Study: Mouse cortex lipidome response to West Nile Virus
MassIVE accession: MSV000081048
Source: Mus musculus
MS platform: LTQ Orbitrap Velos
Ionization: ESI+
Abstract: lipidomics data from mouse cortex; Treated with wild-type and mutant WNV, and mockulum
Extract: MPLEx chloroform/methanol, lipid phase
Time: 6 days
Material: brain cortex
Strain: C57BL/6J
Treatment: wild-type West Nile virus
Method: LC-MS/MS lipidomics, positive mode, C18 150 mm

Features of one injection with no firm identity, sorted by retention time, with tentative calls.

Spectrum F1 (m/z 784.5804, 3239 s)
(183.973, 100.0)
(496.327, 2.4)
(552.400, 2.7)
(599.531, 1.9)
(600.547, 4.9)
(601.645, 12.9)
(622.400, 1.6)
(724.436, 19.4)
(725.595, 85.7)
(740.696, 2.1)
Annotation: Best ion formula, uncertain: C44H83NO8P+. This scan alone may not settle the call. Some main peaks are unassigned, so the spectrum may be mixed.

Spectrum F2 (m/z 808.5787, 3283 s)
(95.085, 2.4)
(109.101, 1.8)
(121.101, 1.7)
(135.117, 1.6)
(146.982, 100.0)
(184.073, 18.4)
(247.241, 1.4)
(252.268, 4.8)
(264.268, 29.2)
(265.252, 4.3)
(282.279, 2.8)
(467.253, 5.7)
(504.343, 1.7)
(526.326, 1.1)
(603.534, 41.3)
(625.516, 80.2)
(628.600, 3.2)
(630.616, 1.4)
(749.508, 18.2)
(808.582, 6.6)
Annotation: A weak lead: PC 36:2, C44H84NO8P, [M+Na]+. This scan alone may not settle the call. (p = 0.60).
Peak assignments: 808.582: C44H84NNaO8P+ precursor; 749.508: C41H75NaO8P+ loss of C3H9N; 467.253: C23H41NaO6P+; 265.252: C18H33O+; 264.268: C18H34N+; 252.268: C17H34N+; 146.982: C2H5NaO4P+

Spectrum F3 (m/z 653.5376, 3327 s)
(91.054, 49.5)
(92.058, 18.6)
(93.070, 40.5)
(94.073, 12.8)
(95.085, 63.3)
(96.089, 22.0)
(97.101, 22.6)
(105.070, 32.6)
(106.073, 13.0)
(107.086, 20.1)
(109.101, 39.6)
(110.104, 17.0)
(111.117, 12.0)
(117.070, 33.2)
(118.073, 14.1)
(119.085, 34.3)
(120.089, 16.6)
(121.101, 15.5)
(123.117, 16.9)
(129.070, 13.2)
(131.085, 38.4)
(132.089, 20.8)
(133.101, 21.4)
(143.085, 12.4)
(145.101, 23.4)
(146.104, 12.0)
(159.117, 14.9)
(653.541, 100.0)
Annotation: By mass alone: 159.117 C12H15+, 145.101 C11H13+, 143.085 C11H11+, 133.101 C10H13+, 131.085 C10H11+, 129.070 C10H9+, 123.117 C9H15+, 121.101 C9H13+, 119.085 C9H11+, 117.070 C9H9+, 111.117 C8H15+, 109.101 C8H13+, 107.086 C8H11+, 105.070 C8H9+, 97.101 C7H13+, 95.085 C7H11+, 93.070 C7H9+, 91.054 C7H7+.

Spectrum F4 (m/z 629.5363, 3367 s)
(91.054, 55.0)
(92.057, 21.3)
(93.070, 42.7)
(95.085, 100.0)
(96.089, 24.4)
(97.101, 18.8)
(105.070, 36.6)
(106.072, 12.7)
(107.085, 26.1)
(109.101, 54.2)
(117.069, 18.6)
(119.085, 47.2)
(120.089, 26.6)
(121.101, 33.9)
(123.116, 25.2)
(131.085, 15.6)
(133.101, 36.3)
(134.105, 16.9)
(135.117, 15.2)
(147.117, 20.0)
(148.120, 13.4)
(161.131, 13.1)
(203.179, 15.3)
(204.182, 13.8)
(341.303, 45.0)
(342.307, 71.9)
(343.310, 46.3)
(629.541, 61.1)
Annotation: By mass alone: 147.117 C11H15+, 135.117 C10H15+, 133.101 C10H13+, 131.085 C10H11+, 123.116 C9H15+, 121.101 C9H13+, 119.085 C9H11+, 117.069 C9H9+, 109.101 C8H13+, 107.085 C8H11+, 105.070 C8H9+, 97.101 C7H13+, 95.085 C7H11+, 93.070 C7H9+, 91.054 C7H7+.

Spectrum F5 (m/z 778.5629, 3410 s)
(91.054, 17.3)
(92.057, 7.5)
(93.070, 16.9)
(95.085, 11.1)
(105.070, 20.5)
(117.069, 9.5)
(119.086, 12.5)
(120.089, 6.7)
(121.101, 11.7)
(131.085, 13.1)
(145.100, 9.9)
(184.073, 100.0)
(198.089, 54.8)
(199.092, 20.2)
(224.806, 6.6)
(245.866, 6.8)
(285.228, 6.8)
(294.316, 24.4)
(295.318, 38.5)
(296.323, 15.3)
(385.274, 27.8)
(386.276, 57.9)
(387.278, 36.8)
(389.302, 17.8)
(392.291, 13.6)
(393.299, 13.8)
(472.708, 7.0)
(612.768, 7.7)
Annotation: By mass alone: 131.085 C10H11+, 121.101 C9H13+, 119.086 C9H11+, 117.069 C9H9+, 105.070 C8H9+, 95.085 C7H11+, 93.070 C7H9+, 91.054 C7H7+.

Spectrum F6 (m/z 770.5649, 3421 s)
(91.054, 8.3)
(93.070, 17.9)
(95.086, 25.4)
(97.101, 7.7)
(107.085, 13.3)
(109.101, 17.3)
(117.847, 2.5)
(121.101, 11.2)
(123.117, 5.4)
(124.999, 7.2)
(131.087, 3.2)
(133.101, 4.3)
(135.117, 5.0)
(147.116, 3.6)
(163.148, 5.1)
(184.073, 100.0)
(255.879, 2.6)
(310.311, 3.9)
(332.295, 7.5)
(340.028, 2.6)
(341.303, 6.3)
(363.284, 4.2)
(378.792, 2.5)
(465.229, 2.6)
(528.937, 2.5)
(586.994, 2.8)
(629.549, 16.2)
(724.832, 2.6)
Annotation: Best ion formula, uncertain: C43H81NO8P+. This scan alone may not settle the call. (p = 0.72).
Peak assignments: 629.549: C41H73O4+ loss of C2H8NO4P; 341.303: C21H41O3+; 332.295: C22H38NO+; 184.073: C5H15NO4P+; 163.148: C12H19+; 135.117: C10H15+; 133.101: C10H13+; 124.999: C2H6O4P+; 123.117: C9H15+; 121.101: C9H13+; 109.101: C8H13+; 107.085: C8H11+; 97.101: C7H13+; 95.086: C7H11+; 93.070: C7H9+; 91.054: C7H7+

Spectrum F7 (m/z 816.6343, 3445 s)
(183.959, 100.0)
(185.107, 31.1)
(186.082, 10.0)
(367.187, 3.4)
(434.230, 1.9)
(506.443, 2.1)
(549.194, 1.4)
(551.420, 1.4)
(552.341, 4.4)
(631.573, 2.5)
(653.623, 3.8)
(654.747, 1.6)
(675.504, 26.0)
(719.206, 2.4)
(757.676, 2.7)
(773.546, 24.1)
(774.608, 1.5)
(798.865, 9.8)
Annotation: Best ion formula, uncertain: C46H89NO8P+. What was isolated is the M+2 isotope of that ion.

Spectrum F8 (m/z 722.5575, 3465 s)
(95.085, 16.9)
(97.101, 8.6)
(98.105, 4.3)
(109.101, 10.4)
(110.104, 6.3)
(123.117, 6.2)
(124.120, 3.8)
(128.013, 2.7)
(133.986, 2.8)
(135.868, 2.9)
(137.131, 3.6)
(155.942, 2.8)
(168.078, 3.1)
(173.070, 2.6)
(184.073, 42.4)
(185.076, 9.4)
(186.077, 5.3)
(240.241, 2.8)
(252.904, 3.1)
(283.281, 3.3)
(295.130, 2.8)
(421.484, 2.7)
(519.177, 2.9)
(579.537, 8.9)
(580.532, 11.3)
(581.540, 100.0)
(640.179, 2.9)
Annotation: Best ion formula, uncertain: C39H79NO8P+. What was isolated is the M+2 isotope of that ion. (p = 0.58)

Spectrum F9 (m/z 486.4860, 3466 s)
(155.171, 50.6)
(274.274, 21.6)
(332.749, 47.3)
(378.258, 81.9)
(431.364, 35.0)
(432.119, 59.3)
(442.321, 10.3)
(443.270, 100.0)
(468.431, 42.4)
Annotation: Best ion formula, uncertain: C30H64NO3+. Some main peaks are unassigned, so the spectrum may be mixed.

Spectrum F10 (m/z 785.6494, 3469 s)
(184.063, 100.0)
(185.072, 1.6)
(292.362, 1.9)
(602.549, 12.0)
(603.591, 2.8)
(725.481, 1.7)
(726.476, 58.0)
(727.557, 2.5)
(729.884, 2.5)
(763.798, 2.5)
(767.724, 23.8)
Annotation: Probably SM 40:2;O2, C45H89N2O6P, as [M+H]+. (p = 0.72).
Peak assignments: 602.549: C39H72NO3+ loss of C6H18NO3P; 184.063: C11H8N2O+•

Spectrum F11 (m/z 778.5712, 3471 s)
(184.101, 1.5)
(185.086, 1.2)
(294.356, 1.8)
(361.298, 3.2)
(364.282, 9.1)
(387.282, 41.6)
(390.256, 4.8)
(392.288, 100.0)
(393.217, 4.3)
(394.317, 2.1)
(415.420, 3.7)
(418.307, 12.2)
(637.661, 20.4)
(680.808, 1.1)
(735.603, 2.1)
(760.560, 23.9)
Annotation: Best ion formula, uncertain: C45H81NO7P+. Some main peaks are unassigned, so the spectrum may be mixed.

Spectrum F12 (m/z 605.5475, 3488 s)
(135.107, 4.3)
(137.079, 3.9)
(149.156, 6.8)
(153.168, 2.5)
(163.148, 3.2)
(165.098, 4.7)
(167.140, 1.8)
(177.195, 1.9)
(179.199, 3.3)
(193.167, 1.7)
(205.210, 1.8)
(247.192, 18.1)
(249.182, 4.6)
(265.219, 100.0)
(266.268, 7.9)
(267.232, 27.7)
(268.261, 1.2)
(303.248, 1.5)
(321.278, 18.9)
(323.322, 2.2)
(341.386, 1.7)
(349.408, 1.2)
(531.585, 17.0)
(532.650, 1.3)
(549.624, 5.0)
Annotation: Best ion formula, uncertain: C39H73O4+.

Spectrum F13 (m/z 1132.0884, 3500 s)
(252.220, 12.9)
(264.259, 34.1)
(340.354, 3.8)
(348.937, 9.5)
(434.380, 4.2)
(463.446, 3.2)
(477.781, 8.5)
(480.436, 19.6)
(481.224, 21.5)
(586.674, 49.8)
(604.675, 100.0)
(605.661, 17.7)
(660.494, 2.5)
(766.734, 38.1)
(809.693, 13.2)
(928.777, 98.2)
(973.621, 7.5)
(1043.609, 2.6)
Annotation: Ion formula C72H143N2O6+; adduct and structure open. This ion alone may not settle the call. Some main peaks are unassigned, so the spectrum may be mixed.

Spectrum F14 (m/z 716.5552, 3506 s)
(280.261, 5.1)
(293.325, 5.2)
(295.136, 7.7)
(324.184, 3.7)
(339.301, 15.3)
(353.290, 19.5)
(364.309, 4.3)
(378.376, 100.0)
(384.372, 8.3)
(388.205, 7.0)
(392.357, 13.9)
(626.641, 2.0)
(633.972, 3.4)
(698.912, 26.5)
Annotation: Ion formula C40H79NO7P+; adduct and structure open. This scan alone may not settle the call.

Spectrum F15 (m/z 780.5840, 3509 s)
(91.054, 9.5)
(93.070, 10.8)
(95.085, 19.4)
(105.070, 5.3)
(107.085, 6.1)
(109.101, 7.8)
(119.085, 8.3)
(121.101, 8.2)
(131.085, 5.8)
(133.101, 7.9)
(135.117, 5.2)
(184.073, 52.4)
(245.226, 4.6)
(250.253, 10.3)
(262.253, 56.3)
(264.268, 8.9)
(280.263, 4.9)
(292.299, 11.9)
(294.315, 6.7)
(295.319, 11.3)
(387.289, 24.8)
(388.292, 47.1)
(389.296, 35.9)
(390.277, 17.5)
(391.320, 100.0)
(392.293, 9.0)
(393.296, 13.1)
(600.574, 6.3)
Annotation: By mass alone: 135.117 C10H15+, 133.101 C10H13+, 121.101 C9H13+, 119.085 C9H11+, 109.101 C8H13+, 107.085 C8H11+, 105.070 C8H9+, 95.085 C7H11+, 93.070 C7H9+, 91.054 C7H7+.

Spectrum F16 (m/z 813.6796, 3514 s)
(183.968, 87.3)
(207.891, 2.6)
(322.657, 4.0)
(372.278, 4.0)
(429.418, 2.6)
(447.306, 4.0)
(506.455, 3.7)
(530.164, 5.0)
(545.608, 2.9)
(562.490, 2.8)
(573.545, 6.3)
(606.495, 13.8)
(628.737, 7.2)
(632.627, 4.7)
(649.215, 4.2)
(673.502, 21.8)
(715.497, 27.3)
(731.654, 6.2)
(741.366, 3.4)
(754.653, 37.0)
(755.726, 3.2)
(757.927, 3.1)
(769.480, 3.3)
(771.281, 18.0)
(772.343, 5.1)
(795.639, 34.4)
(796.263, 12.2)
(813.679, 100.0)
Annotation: Best ion formula, uncertain: C47H94N2O6P+. This ion alone may not settle the call.

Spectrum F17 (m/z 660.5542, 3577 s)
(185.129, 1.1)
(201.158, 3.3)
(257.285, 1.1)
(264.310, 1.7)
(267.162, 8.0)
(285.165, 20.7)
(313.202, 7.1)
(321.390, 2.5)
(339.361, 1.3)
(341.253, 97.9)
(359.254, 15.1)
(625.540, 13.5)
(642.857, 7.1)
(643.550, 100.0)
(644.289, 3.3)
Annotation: Ion formula C41H74NO5+; adduct and structure open. This scan alone may not settle the call.

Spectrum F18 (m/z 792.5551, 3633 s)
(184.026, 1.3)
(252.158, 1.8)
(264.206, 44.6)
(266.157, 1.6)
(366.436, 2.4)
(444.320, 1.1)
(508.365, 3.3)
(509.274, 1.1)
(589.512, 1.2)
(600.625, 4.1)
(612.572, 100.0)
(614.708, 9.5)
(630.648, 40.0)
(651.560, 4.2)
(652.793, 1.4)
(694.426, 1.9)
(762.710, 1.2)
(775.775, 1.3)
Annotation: Ion formula C45H79NO8P+; adduct and structure open. This scan alone may not settle the call. (p = 0.94).
Peak assignments: 612.572: C41H74NO2+ loss of C4H5O6P

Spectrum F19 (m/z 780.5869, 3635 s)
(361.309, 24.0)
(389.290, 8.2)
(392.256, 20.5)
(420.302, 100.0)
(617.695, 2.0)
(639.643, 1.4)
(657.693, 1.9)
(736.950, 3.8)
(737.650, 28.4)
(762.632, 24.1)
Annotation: Probably PE 40:3, C45H84NO8P, as [M+H-H2O]+. (p = 0.72).
Peak assignments: 361.309: C24H41O2+
